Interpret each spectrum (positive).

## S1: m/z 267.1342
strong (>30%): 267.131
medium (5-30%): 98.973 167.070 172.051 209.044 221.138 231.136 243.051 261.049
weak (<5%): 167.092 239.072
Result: Tentative composition C13H19N2O4+. A better scan would help confirm this. Eluted at 1.5 min.

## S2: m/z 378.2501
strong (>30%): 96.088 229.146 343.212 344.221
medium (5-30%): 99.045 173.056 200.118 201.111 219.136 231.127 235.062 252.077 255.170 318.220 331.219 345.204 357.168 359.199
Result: Mass differences fit H2O + NH3 to 343.212. Low-mass fragments fit 99.045 C5H7O2+. Eluted at 3.6 min.

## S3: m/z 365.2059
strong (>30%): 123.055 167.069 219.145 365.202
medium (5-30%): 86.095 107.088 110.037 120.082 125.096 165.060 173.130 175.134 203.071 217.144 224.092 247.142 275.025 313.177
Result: Ranked ion formulas (unconfirmed): C19H29N2O5+ (score 0.52, explains 67%). The first would be C19H28N2O5 as [M+H]+. Assuming C19H29N2O5+: fragment formulas: 313.177 C15H25N2O5+, 247.142 C14H19N2O2+, 224.092 C11H14NO4+, 217.144 C11H21O4+, 203.071 C12H11O3+, 167.069 C9H11O3+, 125.096 C8H13O+, 123.055 C6H7N2O+, 86.095 C5H12N+. Eluted at 2.8 min.

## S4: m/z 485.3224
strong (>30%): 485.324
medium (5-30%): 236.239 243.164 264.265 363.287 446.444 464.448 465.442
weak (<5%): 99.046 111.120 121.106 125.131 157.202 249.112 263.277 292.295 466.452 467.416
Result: Low-mass fragments fit 125.131 C9H17+. Eluted at 8.9 min.

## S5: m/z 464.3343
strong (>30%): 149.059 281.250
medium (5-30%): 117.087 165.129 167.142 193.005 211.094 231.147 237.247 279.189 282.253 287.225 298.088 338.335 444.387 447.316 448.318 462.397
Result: Tentative composition C27H46NO5+. A better scan would help confirm this. Eluted at 8.4 min.
Annotated peaks: 149.059 C9H9O2+; 167.142 C11H19O+; 211.094 C11H15O4+

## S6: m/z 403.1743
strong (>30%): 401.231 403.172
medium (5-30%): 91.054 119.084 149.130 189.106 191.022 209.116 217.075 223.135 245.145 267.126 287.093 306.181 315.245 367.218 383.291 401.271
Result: Tentative composition C22H27O7+. Eluted at 5.0 min.

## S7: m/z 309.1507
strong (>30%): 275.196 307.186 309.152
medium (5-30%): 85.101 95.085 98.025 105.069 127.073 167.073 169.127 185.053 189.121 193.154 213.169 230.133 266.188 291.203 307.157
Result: Low-mass fragments fit 95.085 C7H11+, 85.101 C6H13+. Eluted at 3.9 min.

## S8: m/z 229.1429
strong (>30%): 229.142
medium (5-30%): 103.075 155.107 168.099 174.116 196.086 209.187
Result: Tentative composition C12H21O4+. This ion alone may not settle the call. Eluted at 4.0 min.

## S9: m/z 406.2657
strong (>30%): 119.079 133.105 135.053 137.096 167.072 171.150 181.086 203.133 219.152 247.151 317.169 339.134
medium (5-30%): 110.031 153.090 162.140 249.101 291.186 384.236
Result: Low-mass fragments fit 171.150 C9H19N2O+. Eluted at 3.9 min.

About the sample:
Organism or sample type: Homo sapiens
Mass spectrometer: maXis
Preparation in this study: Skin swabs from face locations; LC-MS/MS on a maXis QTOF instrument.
Run details: material: facial skin swab; time: day 1, 24 hours after first use; treatment: Colgate facial cleanser
Study: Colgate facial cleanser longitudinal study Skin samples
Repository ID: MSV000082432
